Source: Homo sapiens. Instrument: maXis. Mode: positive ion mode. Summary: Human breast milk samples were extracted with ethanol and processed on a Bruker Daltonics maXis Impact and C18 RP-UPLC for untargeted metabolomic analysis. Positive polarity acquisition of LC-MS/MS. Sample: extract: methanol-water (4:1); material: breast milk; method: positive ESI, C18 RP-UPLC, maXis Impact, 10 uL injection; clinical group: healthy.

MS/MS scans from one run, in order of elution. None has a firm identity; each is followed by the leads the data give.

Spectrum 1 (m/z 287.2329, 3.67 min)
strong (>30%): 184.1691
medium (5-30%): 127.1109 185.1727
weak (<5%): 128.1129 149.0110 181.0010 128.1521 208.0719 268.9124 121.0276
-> Ranked ion formulas (unconfirmed): C15H31N2O3+, score 0.55. Top candidate: [M+H]+ of C15H30N2O3. Under C15H31N2O3+: peaks explained: 184.1691 C11H22NO+, 127.1109 C8H15O+. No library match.

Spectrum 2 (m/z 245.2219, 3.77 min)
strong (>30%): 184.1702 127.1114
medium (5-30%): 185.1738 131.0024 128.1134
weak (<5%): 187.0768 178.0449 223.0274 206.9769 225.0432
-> Ranked ion formulas (unconfirmed): C13H29N2O2+, score 0.17. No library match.

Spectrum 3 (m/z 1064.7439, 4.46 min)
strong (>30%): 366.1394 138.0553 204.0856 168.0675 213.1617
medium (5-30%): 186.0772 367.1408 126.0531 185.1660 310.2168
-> Small ions: 138.0553 C7H8NO2+. No formula scored well. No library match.

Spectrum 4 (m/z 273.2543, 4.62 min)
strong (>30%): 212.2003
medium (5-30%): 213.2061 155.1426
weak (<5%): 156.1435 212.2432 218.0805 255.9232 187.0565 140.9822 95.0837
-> Ranked ion formulas (unconfirmed): C15H33N2O2+, score 0.14. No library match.

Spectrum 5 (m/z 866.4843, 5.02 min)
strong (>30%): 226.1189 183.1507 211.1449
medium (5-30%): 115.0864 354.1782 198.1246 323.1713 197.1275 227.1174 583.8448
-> Small ions: 115.0864 C5H11N2O+. No formula scored well. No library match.

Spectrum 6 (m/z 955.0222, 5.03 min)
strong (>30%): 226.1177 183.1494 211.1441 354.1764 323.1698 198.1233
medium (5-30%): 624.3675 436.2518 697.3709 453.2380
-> No formula scored well. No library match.

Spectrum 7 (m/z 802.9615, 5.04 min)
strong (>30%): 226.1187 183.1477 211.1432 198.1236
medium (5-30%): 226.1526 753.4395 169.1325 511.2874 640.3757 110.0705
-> Small ions: 110.0705 C5H8N3+. Commonly read as 110.0705 (histidine immonium), though other structures fit. No formula scored well. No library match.

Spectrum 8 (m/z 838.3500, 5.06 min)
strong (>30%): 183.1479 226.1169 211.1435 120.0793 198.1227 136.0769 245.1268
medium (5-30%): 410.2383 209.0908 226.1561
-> No formula scored well. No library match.

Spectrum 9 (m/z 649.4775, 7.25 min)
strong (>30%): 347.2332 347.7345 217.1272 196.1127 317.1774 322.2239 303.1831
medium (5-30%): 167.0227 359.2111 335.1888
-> No formula scored well. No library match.

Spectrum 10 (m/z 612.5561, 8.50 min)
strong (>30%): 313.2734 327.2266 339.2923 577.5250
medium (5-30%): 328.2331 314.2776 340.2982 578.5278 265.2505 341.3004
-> Ion C37H74NO5+, likely [M+NH4]+ of C37H70O5; structure open.
